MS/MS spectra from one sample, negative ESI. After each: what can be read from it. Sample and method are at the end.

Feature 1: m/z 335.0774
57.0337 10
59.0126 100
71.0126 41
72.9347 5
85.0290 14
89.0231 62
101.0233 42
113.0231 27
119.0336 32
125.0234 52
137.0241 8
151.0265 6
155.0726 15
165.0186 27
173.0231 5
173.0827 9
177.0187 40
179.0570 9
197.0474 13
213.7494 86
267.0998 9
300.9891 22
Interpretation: No formula scored well. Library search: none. The spectrum may be mixed. Elutes at 4.9 min. CE 40.

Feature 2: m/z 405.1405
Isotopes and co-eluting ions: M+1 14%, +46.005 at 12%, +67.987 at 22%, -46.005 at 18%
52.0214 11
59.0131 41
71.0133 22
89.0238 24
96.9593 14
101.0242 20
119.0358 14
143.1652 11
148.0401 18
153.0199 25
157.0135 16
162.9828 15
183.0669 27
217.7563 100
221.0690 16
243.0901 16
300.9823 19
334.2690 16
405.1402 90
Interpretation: No formula scored well. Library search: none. Elutes at 4.9 min. CE 40.

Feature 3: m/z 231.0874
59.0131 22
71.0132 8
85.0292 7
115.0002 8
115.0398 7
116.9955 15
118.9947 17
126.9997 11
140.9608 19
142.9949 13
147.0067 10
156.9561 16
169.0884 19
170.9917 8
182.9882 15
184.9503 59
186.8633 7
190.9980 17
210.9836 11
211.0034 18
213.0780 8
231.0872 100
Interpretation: Ion formula probably C10H15O6-. This spectrum alone may not be enough to confirm it. The spectrum may be mixed. Elutes at 4.9 min. CE 40.

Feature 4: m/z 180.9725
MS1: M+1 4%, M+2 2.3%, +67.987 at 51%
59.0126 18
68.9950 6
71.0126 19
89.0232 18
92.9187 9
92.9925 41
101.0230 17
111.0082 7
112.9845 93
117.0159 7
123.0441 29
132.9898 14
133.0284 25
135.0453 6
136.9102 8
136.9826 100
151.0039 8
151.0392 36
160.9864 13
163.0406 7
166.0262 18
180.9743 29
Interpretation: Likely inorganic or metal-containing ion. A better scan would help confirm this. Estimated probability 0.74. Elutes at 4.9 min. CE 40.

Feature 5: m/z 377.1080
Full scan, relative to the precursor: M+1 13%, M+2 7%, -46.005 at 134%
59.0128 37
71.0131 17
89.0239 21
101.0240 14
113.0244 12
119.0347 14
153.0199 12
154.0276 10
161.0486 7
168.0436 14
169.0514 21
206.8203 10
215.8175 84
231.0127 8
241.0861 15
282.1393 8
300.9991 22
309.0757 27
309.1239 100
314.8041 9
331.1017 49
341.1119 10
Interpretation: The ion is C15H21O11-. A better scan would help confirm this. Much of the strong signal is not assigned to this ion. Elutes at 4.9 min. CE 40.

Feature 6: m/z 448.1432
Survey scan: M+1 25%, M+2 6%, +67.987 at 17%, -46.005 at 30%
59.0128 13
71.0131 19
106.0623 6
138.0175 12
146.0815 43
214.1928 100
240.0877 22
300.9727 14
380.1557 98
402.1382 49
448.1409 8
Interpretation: Ion formula probably C16H27NNaO12-. Another ion of the same compound would help confirm this. Elutes at 4.9 min. CE 40.

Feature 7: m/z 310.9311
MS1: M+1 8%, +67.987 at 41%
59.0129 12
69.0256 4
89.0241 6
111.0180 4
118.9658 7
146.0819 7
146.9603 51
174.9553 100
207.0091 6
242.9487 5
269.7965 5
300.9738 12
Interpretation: Likely inorganic or metal-containing ion. Estimated probability 0.80. Elutes at 4.9 min. CE 40.

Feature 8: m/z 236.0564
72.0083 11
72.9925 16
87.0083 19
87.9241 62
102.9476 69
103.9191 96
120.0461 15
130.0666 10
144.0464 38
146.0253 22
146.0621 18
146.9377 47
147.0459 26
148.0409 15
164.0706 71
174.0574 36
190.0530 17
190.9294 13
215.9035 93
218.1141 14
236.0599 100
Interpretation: No formula scored well. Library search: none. The spectrum may be mixed. Elutes at 5.0 min. CE 40.

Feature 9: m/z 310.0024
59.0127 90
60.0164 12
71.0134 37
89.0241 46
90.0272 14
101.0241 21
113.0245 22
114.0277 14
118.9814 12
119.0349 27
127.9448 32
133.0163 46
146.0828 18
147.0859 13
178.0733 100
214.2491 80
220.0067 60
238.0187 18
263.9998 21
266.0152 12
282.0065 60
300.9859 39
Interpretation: Neutral losses: CO to 282.0065. No formula scored well. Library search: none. The spectrum may be mixed. Elutes at 5.0 min. CE 40.

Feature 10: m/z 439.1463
57.0338 26 C3H5O-
59.0131 80 C2H3O2-
71.0128 100 C3H3O2-
73.0288 21 C3H5O2-
85.0290 62 C4H5O2-
89.0240 39 C3H5O3-
96.9597 17
101.0234 94 C4H5O3-
113.0245 63 C5H5O3-
114.1188 16
159.1041 18
161.0468 53
217.2271 65
217.2540 77
239.1443 66
277.1320 54
300.9863 42
439.1496 82
Interpretation: Ion formula probably C17H27O13-. A better scan would help confirm this. Estimated probability 0.82. The spectrum may be mixed. Elutes at 5.0 min. CE 40.

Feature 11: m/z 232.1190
72.0079 8 C2H2NO2- loss of C8H16O3
147.0442 33 C9H7O2- loss of CH11NO3
164.0485 3
164.0709 100 C9H10NO2- loss of CH8O3
186.1135 2
187.9412 2
214.7761 5
232.1186 5 C10H18NO5- (precursor)
Interpretation: Ion formula probably C10H18NO5-. Estimated probability 0.84. The spectrum may be mixed. Elutes at 5.0 min. CE 40.

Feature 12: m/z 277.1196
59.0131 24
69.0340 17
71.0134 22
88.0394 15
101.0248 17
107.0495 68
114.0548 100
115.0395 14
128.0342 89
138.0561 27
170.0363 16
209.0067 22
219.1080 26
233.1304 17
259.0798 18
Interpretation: Tentative formulas, best first: C14H17N2O4- (score 0.90, explains 66%). Top candidate: [M-H]- of C14H18N2O4. If C14H17N2O4-: main product ions: 128.0342 C5H6NO3-, 115.0395 C5H7O3-, 114.0548 C5H8NO2-, 107.0495 C7H7O-, 88.0394 C3H6NO2-, 71.0134 C3H3O2-, 69.0340 C4H5O-, 59.0131 C2H3O2-. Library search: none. The spectrum may be mixed. Elutes at 5.0 min. CE 40.

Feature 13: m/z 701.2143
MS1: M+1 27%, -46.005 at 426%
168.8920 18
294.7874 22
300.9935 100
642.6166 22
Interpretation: Ion formula probably C27H41O21-. Another ion of the same compound would help confirm this. Much of the strong signal is not assigned to this ion. Elutes at 5.0 min. CE 40.

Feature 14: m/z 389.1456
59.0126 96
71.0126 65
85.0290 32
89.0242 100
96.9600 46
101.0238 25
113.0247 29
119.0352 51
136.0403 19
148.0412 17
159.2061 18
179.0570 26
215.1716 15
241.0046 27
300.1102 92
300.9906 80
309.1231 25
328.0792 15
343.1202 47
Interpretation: Ion C17H25O10-, likely [M+HCOO]- of C16H24O8; structure open. The spectrum may be mixed. Elutes at 5.0 min. CE 40.

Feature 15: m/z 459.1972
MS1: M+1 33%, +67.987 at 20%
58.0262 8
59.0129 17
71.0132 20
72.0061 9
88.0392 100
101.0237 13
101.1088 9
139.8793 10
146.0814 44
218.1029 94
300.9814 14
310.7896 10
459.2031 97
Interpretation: Likely magnesium adduct ion: MgC16H36N2O9Cl-. Estimated probability 0.60. Elutes at 5.0 min. CE 40.

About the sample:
Source: Triticum aestivum
Acquired on: Thermo Q Exactive HF-X Orbitrap
Preparation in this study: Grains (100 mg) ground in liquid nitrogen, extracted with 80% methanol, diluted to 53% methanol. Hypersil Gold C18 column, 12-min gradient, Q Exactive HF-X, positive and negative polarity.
Method: negative polarity, C18
Material: grain
Extract: 80% methanol
Strain: Zhoumai 22
Sample metadata: cultivar: ZM22
Title: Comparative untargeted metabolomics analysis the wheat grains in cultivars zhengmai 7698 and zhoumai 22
